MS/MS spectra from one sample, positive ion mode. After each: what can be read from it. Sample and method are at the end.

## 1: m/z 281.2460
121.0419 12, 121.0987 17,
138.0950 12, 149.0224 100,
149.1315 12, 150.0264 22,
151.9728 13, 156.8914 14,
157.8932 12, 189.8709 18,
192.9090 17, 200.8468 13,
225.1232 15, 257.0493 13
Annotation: Ion formula probably C18H33O2+. A better scan would help confirm this. Much of the strong signal is not assigned to this ion. Retention time: 7.5 min.

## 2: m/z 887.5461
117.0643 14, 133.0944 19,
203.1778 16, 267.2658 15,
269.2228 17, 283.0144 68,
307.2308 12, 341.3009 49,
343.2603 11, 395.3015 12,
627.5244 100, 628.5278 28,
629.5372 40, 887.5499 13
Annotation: Formula: undetermined. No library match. Retention time: 12.0 min.

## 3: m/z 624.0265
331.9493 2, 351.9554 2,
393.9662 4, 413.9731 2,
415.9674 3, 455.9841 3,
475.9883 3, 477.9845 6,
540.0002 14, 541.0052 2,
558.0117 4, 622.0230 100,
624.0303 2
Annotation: Likely inorganic or metal-containing ion. Retention time: 12.3 min.

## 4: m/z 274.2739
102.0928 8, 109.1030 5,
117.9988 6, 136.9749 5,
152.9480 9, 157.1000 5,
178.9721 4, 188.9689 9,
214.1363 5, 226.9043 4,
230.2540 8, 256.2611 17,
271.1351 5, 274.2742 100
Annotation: Ion formula probably C16H36NO2+. Retention time: 4.0 min.

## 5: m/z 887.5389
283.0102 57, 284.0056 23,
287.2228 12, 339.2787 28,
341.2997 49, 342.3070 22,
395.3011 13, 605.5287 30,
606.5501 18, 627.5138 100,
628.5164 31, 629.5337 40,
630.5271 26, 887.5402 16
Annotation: Formula: undetermined. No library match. Retention time: 11.9 min.

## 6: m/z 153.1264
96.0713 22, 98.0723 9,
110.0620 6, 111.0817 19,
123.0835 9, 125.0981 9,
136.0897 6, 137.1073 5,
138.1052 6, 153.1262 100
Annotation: Ion formula probably C10H17O+. A better scan would help confirm this. Retention time: 15.3 min.

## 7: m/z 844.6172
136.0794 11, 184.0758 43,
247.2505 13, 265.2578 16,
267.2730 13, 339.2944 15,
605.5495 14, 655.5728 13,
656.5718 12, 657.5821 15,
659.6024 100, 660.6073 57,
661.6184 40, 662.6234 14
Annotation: Formula: undetermined. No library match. Retention time: 12.2 min.

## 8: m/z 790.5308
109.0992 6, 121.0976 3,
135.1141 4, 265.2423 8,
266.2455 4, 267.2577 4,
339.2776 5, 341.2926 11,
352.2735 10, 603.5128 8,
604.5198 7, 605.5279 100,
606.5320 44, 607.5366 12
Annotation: Ion formula probably C45H77NO8P+. Retention time: 12.6 min.

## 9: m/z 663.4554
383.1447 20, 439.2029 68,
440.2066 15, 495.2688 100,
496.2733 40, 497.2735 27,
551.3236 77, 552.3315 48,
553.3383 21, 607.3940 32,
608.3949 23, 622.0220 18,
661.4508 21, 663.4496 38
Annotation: Tentatively Tris(2,4-di-tert-butylphenyl)phosphate, CC(C)(C)c1ccc(OP(=O)(Oc2ccc(C(C)(C)C)cc2C(C)(C)C)Oc2ccc(C(C)(C)C)cc2C(C)(C)C)c(C(C)(C)C)c1 (C42H63O4P, [M+H]+). Retention time: 13.4 min.

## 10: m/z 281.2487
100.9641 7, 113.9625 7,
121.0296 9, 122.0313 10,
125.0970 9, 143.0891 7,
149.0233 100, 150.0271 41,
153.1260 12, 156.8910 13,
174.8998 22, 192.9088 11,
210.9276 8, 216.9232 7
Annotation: Ion formula probably C18H33O2+. A better scan would help confirm this. Much of the strong signal is not assigned to this ion. Retention time: 7.3 min.

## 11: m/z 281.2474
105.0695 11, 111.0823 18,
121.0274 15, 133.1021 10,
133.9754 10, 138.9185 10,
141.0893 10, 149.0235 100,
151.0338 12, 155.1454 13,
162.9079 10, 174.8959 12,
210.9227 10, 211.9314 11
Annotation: Ion formula probably C18H33O2+. Much of the strong signal is not assigned to this ion. Retention time: 7.6 min.

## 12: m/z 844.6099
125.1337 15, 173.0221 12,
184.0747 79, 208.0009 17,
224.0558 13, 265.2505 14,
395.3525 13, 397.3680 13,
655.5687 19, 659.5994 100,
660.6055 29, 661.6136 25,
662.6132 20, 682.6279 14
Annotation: Ion formula probably C46H87NO10P+. Class: Glycerophospholipids. Retention time: 12.1 min.
Assigned peaks: 661.6136: C43H81O4+ loss of C3H6NO6P; 659.5994: C43H79O4+ loss of C3H8NO6P; 655.5687: C43H75O4+ loss of C3H12NO6P; 397.3680: C25H49O3+; 395.3525: C25H47O3+; 265.2505: C18H33O+; 224.0558: C10H10NO5+; 184.0747: C12H10NO+

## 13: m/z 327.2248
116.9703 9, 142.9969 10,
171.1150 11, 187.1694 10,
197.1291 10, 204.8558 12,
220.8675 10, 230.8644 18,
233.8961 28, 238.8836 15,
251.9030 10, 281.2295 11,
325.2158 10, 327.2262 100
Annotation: Formula: undetermined. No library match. Retention time: 12.3 min.

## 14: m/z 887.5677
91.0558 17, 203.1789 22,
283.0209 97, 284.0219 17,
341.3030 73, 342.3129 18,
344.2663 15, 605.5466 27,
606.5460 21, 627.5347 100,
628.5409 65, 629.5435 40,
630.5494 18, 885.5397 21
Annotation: Tentatively the lipid PI 36:1 (C45H85O13P, [M+Na]+). A better scan would help confirm this. Retention time: 12.1 min.
Assigned peaks: 341.3030: C21H41O3+; 203.1789: C15H23+

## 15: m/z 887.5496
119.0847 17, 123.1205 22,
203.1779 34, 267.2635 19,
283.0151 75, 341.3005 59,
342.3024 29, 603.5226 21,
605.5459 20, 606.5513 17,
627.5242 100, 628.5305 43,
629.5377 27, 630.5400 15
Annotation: Formula: undetermined. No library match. Retention time: 11.8 min.

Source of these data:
Mass spectrometer: maXis
Sample metadata: run type: blank; method: aqueous extract, maXis
Project: Human dataset
MassIVE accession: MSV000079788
